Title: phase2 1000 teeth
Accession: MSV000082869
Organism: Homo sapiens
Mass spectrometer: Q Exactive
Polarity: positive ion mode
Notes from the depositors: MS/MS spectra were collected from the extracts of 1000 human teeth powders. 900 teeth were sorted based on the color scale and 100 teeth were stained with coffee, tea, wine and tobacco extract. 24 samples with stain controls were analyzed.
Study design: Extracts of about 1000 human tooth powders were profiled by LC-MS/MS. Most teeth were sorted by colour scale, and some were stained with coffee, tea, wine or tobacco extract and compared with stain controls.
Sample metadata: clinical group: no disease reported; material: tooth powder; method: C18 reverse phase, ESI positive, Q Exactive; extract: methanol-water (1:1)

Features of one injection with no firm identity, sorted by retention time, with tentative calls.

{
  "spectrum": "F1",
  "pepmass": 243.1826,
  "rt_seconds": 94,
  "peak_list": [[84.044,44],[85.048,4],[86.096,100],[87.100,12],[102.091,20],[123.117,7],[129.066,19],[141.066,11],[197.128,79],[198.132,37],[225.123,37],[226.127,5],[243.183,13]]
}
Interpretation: Fragments with one fitting formula: 141.066 C6H9N2O2+, 129.066 C5H9N2O2+, 123.117 C9H15+, 102.091 C5H12NO+, 86.096 C5H12N+, 84.044 C4H6NO+. Possible markers: 86.096 (leucine or isoleucine immonium), 84.044 (glutamate or glutamine fragment).

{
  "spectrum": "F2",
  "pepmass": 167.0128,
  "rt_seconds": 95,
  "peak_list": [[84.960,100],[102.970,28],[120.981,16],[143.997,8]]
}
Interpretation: Likely inorganic or metal-containing ion.

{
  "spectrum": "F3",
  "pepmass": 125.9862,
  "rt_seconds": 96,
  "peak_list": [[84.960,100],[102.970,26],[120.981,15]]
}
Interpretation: Reads as calcium adduct ion (CaC3H4NO2+).

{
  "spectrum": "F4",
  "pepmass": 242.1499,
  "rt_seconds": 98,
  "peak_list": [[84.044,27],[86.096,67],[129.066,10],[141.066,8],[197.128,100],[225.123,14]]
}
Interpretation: Tentatively CC(C)CC1NC(=O)C(CCC(N)=O)NC1=O or a related isomer (C11H19N3O3, [M+H]+). Likely class: Carboxylic acids and derivatives.
Chance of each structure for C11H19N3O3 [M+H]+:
- CC(C)CC1NC(=O)C(CCC(N)=O)NC1=O (63%)
- 3-(5-butan-2-yl-3,6-dioxopiperazin-2-yl)propanamide, CCC(C)C1NC(=O)C(CCC(N)=O)NC1=O (in silico) (3%)
- not listed (34%)
Peak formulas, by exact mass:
- 225.123 C11H17N2O3+ (loss of NH3)
- 197.128 C10H17N2O2+ (loss of CH3NO)
- 141.066 C6H9N2O2+
- 129.066 C5H9N2O2+
- 86.096 C5H12N+
- 84.044 C4H6NO+

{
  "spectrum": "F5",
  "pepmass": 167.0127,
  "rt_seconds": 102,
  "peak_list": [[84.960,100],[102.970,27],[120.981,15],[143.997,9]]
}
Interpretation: Likely inorganic or metal-containing ion.

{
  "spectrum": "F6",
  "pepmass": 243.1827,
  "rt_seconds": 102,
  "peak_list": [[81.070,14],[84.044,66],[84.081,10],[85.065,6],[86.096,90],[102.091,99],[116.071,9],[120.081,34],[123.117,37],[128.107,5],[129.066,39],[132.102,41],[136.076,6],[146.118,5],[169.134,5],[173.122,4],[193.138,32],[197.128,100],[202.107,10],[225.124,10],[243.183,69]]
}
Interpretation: Fragments with one fitting formula: 169.134 C9H17N2O+, 132.102 C6H14NO2+, 129.066 C5H9N2O2+, 123.117 C9H15+, 120.081 C8H10N+, 116.071 C5H10NO2+, 102.091 C5H12NO+, 86.096 C5H12N+, 84.081 C5H10N+, 84.044 C4H6NO+, 81.070 C6H9+. Possible markers: 120.081 (phenylalanine immonium), 86.096 (leucine or isoleucine immonium), 84.044 (glutamate or glutamine fragment).

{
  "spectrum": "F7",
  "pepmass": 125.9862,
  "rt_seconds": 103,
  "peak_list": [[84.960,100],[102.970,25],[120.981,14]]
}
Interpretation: Reads as calcium adduct ion (CaC3H4NO2+).

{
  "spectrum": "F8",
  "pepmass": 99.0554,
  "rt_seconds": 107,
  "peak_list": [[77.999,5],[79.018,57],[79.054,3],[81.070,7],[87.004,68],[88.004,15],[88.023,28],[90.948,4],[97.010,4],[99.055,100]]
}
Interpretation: Composition C4H7N2O+; not identified further. A better scan would help confirm this. Much of the strong signal is not assigned to this ion.

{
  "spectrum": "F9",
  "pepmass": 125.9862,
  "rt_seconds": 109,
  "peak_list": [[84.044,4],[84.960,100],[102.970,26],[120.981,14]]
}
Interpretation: Reads as calcium adduct ion (CaC3H4NO2+).

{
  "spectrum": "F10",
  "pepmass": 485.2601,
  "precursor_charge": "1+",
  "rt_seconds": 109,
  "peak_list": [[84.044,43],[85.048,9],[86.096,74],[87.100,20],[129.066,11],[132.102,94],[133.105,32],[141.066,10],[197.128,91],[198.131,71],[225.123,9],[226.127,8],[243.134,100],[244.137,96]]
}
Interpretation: Ion formula probably C22H37N4O8+.
Peak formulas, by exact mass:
- 243.134 C11H19N2O4+
- 225.123 C11H17N2O3+
- 197.128 C10H17N2O2+
- 141.066 C6H9N2O2+
- 132.102 C6H14NO2+
- 129.066 C5H9N2O2+
- 86.096 C5H12N+
- 84.044 C4H6NO+

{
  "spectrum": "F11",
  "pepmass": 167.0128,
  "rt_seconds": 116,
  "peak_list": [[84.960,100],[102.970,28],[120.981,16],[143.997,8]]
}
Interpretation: Likely inorganic or metal-containing ion.

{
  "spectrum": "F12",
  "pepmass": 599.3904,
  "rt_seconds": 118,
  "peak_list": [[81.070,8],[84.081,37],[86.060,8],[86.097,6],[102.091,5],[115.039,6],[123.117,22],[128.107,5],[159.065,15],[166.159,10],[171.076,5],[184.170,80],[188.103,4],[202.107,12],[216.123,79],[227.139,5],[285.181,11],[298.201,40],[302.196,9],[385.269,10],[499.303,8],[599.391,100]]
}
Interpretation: Ion formula probably C31H55N2O9+.
Peak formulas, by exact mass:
- 599.391 C31H55N2O9+ precursor
- 385.269 C20H37N2O5+
- 302.196 C15H28NO5+
- 298.201 C16H28NO4+
- 285.181 C14H25N2O4+
- 227.139 C11H19N2O3+
- 216.123 C10H18NO4+
- 202.107 C9H16NO4+
- 184.170 C11H22NO+
- 171.076 C7H11N2O3+
- 166.159 C11H20N+
- 159.065 C7H11O4+
- 128.107 C7H14NO+
- 123.117 C9H15+
- 115.039 C5H7O3+
- 102.091 C5H12NO+
- 86.097 C5H12N+
- 86.060 C4H8NO+
- 84.081 C5H10N+
- 81.070 C6H9+

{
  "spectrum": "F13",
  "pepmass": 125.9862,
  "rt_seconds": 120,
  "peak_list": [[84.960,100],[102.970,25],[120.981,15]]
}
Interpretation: Reads as calcium adduct ion (CaC3H4NO2+).

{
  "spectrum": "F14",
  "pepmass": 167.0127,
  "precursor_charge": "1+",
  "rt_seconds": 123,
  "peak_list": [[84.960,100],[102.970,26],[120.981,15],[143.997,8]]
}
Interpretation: Likely inorganic or metal-containing ion.

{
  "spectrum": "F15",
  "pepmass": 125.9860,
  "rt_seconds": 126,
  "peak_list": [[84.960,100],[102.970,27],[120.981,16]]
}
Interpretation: Reads as calcium adduct ion (CaC3H4NO2+).
